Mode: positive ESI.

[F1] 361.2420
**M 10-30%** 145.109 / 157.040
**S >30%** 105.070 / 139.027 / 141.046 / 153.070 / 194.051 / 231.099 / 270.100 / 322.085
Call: Ion formula probably C22H33O4+. This scan alone may not settle the call. tR 6.0 min.

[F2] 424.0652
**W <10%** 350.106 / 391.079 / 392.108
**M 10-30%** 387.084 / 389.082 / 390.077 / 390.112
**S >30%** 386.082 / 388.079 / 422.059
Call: Likely metal adduct ion. Estimated probability 0.60. tR 6.7 min.

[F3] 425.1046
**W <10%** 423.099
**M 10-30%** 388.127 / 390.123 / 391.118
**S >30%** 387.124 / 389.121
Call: Likely metal adduct ion. Estimated probability 0.58. tR 7.4 min.

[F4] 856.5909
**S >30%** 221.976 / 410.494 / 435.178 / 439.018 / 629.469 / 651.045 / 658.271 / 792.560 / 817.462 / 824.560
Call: Ion formula probably C50H83NO8P+. This scan alone may not settle the call. tR 7.9 min.

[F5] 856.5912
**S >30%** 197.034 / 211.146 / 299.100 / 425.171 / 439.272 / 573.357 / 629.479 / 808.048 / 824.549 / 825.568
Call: Ion formula probably C50H83NO8P+. This scan alone may not settle the call. tR 7.9 min.

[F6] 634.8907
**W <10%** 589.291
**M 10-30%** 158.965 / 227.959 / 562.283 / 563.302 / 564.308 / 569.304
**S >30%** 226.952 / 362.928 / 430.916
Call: Likely inorganic or metal-containing ion. This scan alone may not settle the call. Estimated probability 0.65. tR 10.3 min.

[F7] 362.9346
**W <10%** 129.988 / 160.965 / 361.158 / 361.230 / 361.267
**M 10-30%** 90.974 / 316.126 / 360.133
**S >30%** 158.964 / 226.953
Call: Likely inorganic or metal-containing ion. Estimated probability 0.80. tR 11.0 min.

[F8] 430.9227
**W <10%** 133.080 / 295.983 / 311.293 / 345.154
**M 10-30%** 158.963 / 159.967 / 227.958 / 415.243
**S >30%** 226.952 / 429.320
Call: Likely inorganic or metal-containing ion. This scan alone may not settle the call. Estimated probability 0.63. tR 11.4 min.

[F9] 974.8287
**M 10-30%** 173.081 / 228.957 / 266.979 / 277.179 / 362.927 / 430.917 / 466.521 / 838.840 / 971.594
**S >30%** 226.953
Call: Ion formula probably C63H108NO6+. This scan alone may not settle the call. Much of the strong signal is not assigned to this ion. tR 12.0 min.

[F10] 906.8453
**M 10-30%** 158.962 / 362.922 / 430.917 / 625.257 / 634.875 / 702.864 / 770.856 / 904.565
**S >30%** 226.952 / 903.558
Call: Ion formula probably C57H112NO6+. This scan alone may not settle the call. Much of the strong signal is not assigned to this ion. tR 12.2 min.

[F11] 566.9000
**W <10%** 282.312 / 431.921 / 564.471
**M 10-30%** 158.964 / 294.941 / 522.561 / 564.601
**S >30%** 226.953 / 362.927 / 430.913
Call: Likely inorganic or metal-containing ion. Estimated probability 0.80. tR 12.2 min.

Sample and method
Species: Cyanobacteria
Mass spectrometer: maXis
Preparation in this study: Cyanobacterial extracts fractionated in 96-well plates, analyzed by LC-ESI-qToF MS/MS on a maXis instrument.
Method: LC-ESI-qToF MS/MS, maXis
Data set: Cyanobacteria
